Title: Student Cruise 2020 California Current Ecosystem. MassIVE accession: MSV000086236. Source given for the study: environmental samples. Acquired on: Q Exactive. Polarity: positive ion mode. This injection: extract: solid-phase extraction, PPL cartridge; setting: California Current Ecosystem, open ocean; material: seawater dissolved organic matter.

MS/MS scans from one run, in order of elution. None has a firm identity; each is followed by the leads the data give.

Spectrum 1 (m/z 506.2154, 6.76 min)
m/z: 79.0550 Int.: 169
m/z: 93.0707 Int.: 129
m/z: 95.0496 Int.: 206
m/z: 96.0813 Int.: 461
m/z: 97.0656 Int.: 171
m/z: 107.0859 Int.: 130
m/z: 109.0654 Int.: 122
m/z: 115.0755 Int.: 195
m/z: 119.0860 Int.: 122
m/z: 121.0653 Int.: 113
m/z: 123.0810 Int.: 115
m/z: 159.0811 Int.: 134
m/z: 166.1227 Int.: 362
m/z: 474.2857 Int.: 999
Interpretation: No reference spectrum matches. No confident formula. Small ions: 123.0810 C8H11O+, 121.0653 C8H9O+, 119.0860 C9H11+, 115.0755 C6H11O2+, 109.0654 C7H9O+, 107.0859 C8H11+, 97.0656 C6H9O+, 96.0813 C6H10N+, 95.0496 C6H7O+.

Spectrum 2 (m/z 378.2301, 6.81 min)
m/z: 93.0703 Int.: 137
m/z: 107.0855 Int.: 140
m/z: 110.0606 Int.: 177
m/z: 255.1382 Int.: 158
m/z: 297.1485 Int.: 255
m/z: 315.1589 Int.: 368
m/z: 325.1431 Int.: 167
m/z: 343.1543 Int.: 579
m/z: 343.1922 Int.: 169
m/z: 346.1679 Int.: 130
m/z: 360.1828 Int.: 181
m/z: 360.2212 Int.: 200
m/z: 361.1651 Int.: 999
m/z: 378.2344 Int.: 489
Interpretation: Tentative composition C18H36NO5S+. This scan alone may not settle the call.

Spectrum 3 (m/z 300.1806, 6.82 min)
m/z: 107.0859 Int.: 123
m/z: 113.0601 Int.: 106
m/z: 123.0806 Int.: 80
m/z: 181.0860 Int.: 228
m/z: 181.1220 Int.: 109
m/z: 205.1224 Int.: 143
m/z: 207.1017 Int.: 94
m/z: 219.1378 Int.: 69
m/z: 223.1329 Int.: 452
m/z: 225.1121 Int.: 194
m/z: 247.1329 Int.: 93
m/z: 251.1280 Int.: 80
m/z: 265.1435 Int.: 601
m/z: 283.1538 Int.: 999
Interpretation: Ion C15H26NO5+, likely [M+NH4]+ of C15H22O5; structure open. (p = 0.99).
Peak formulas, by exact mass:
107.0859 = C8H11+ (C7H15NO5 lost)
113.0601 = C6H9O2+ (C9H17NO3 lost)
123.0806 = C8H11O+ (C7H15NO4 lost)
181.0860 = C10H13O3+ (C5H13NO2 lost)
181.1220 = C11H17O2+ (C4H9NO3 lost)
205.1224 = C13H17O2+ (C2H9NO3 lost)
207.1017 = C12H15O3+ (C3H11NO2 lost)
219.1378 = C14H19O2+ (CH7NO3 lost)
223.1329 = C13H19O3+ (C2H7NO2 lost)
225.1121 = C12H17O4+ (C3H9NO lost)
247.1329 = C15H19O3+ (2 H2O + NH3 lost)
251.1280 = C14H19O4+ (CH7NO lost)
265.1435 = C15H21O4+ (H2O + NH3 lost)

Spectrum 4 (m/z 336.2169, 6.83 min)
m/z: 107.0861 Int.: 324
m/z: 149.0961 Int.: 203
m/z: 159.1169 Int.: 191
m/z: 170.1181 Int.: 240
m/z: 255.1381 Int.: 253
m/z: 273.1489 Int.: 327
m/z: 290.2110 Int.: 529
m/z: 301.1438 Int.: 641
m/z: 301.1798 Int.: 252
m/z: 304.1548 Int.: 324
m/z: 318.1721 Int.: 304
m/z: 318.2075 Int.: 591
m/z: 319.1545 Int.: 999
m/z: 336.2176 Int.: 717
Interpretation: The ion is C19H30NO4+. (p = 0.98).
Peak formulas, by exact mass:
107.0861 = C8H11+
149.0961 = C10H13O+ (C9H17NO3 lost)
159.1169 = C12H15+ (C7H15NO4 lost)
170.1181 = C9H16NO2+ (C10H14O2 lost)
255.1381 = C17H19O2+ (C2H11NO2 lost)
273.1489 = C17H21O3+ (C2H9NO lost)
318.2075 = C19H28NO3+ (H2O lost)
336.2176 = C19H30NO4+ precursor

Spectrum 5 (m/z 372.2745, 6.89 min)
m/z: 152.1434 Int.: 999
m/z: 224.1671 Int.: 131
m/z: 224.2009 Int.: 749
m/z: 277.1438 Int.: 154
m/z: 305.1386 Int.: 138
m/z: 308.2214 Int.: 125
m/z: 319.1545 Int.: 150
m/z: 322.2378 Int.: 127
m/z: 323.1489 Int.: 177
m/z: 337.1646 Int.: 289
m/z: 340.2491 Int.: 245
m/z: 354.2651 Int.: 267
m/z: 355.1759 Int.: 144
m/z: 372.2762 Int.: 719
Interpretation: Ion C20H38NO5+, likely [M+H]+ of C20H37NO5; structure open. (p = 0.86).
Peak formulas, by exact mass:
152.1434 = C10H18N+
224.2009 = C14H26NO+ (C6H12O4 lost)
340.2491 = C19H34NO4+ (CH4O lost)
354.2651 = C20H36NO4+ (H2O lost)
372.2762 = C20H38NO5+ precursor

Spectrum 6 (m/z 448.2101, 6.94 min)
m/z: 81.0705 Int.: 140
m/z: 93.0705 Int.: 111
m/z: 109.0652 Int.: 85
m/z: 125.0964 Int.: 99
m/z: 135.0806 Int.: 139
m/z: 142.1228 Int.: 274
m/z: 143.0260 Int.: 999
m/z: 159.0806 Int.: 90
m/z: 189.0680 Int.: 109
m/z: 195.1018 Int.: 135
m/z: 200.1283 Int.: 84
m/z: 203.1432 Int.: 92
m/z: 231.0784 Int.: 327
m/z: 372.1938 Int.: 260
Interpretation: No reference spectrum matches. Formula candidates: C20H35NO8P+, score 0.77. Top candidate: [M+H]+ of C20H34NO8P. Under C20H35NO8P+: main product ions: 372.1938 C18H31NO5P+, 231.0784 C10H16O4P+, 203.1432 C14H19O+, 200.1283 C10H18NO3+, 195.1018 C11H15O3+, 189.0680 C8H14O3P+, 159.0806 C11H11O+, 142.1228 C8H16NO+, 135.0806 C9H11O+, 125.0964 C8H13O+, 109.0652 C7H9O+, 93.0705 C7H9+, 81.0705 C6H9+.

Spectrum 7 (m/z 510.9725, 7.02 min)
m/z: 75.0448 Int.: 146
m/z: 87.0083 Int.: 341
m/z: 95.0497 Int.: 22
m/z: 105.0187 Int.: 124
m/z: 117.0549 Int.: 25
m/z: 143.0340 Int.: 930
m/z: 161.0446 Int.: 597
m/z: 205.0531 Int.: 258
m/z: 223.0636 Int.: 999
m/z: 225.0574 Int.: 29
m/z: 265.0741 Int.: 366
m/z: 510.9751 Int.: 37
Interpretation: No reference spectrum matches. No confident formula. Small ions: 105.0187 C3H5O4+, 87.0083 C3H3O3+, 75.0448 C3H7O2+.

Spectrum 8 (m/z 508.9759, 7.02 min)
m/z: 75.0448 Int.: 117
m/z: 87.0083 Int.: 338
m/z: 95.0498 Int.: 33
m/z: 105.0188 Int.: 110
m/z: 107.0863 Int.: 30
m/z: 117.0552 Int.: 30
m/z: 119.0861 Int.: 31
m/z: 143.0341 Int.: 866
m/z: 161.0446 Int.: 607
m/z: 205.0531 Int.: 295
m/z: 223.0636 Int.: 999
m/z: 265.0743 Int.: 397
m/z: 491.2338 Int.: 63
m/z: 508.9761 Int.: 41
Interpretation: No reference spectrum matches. No confident formula. Small ions: 143.0341 C6H7O4+, 105.0188 C3H5O4+, 87.0083 C3H3O3+, 75.0448 C3H7O2+.

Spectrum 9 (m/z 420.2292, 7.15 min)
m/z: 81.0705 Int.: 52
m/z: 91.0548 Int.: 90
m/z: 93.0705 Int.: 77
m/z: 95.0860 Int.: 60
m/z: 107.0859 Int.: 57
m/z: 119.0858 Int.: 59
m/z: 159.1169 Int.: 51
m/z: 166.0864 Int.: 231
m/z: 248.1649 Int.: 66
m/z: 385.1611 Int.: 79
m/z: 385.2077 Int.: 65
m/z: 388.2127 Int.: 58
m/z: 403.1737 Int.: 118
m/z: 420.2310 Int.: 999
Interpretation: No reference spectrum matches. No confident formula. Small ions: 119.0858 C9H11+, 107.0859 C8H11+, 95.0860 C7H11+, 93.0705 C7H9+, 91.0548 C7H7+, 81.0705 C6H9+.

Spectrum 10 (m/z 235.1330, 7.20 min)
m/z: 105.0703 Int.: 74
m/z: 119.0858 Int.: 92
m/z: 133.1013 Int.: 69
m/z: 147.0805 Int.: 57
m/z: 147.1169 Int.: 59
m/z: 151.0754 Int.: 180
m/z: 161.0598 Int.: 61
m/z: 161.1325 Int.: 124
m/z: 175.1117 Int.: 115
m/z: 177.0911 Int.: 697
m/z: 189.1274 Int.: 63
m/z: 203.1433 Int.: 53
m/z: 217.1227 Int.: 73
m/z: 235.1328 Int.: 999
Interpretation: Ion C14H19O3+, likely [M+H]+ of C14H18O3; structure open. (p = 0.75).
Peak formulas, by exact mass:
105.0703 = C8H9+ (C6H10O3 lost)
119.0858 = C9H11+ (C5H8O3 lost)
147.0805 = C10H11O+ (C4H8O2 lost)
147.1169 = C11H15+ (C3H4O3 lost)
151.0754 = C9H11O2+ (C5H8O lost)
161.0598 = C10H9O2+ (C4H10O lost)
161.1325 = C12H17+ (C2H2O3 lost)
175.1117 = C12H15O+ (C2H4O2 lost)
177.0911 = C11H13O2+ (C3H6O lost)
189.1274 = C13H17O+ (CH2O2 lost)
217.1227 = C14H17O2+ (H2O lost)
235.1328 = C14H19O3+ precursor

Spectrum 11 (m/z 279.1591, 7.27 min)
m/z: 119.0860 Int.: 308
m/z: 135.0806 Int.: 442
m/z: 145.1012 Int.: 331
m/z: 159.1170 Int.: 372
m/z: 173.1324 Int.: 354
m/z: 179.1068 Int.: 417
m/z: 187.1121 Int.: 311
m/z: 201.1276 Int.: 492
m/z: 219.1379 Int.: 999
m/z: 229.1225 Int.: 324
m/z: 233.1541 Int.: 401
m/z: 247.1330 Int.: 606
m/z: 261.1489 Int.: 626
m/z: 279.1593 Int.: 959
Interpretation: Ion C16H23O4+, likely [M+H]+ of C16H22O4; structure open. (p = 0.87).
Peak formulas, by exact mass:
119.0860 = C9H11+ (C7H12O4 lost)
135.0806 = C9H11O+ (C7H12O3 lost)
159.1170 = C12H15+ (C4H8O4 lost)
173.1324 = C13H17+ (C3H6O4 lost)
179.1068 = C11H15O2+ (C5H8O2 lost)
187.1121 = C13H15O+ (C3H8O3 lost)
201.1276 = C14H17O+ (C2H6O3 lost)
219.1379 = C14H19O2+ (C2H4O2 lost)
229.1225 = C15H17O2+ (CH6O2 lost)
233.1541 = C15H21O2+ (CH2O2 lost)
247.1330 = C15H19O3+ (CH4O lost)
261.1489 = C16H21O3+ (H2O lost)
279.1593 = C16H23O4+ precursor

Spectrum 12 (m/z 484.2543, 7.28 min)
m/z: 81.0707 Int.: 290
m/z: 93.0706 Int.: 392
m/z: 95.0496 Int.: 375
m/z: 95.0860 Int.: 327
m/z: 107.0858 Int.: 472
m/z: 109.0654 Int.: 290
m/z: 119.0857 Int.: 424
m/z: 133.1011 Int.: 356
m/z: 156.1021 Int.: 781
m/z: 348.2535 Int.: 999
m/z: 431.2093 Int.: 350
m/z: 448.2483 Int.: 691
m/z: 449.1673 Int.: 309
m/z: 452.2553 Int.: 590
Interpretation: The ion is C24H38NO9+. (p = 0.93).
Peak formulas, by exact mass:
81.0707 = C6H9+
93.0706 = C7H9+
95.0496 = C6H7O+
95.0860 = C7H11+
107.0858 = C8H11+
109.0654 = C7H9O+
119.0857 = C9H11+
156.1021 = C8H14NO2+
431.2093 = C24H31O7+ (2 H2O + NH3 lost)

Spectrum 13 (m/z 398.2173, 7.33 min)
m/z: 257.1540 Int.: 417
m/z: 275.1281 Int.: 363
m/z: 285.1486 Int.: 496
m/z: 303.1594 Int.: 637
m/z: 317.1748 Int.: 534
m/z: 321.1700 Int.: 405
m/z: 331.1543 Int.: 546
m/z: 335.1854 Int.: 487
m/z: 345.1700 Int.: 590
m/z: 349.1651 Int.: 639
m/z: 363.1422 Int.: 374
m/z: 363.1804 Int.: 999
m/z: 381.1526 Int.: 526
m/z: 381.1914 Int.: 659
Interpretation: Ion C20H32NO7+, likely [M+NH4]+ of C20H28O7; structure open. (p = 0.98).
Peak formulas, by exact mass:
257.1540 = C17H21O2+ (C3H11NO5 lost)
285.1486 = C18H21O3+ (C2H11NO4 lost)
303.1594 = C18H23O4+ (C2H9NO3 lost)
321.1700 = C18H25O5+ (C2H7NO2 lost)
331.1543 = C19H23O5+ (CH9NO2 lost)
345.1700 = C20H25O5+ (2 H2O + NH3 lost)
349.1651 = C19H25O6+ (CH7NO lost)
381.1914 = C20H29O7+ (NH3 lost)

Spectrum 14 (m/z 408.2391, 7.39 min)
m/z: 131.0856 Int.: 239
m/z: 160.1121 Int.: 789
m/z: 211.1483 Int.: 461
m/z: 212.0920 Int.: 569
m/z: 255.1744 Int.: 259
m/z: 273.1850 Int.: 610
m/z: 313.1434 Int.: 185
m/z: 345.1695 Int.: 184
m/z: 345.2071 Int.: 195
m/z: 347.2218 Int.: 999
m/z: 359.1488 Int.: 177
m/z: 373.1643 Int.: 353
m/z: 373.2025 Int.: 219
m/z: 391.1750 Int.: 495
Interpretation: The ion is C22H34NO6+. (p = 1.00).
Peak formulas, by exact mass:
131.0856 = C10H11+
160.1121 = C11H14N+
211.1483 = C16H19+ (C6H15NO6 lost)
212.0920 = C10H14NO4+ (C12H20O2 lost)
255.1744 = C18H23O+ (C4H11NO5 lost)
273.1850 = C18H25O2+ (C4H9NO4 lost)
345.2071 = C21H29O4+ (CH5NO2 lost)
373.2025 = C22H29O5+ (H2O + NH3 lost)

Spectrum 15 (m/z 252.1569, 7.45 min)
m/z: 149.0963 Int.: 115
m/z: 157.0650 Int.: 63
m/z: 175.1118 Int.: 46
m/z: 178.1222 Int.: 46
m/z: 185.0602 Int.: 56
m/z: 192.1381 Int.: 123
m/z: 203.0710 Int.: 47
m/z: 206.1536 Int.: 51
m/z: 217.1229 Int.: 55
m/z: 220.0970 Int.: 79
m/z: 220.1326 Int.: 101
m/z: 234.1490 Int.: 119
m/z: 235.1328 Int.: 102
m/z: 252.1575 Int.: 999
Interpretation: The ion is C12H23NNaO3+. This ion alone may not settle the call.
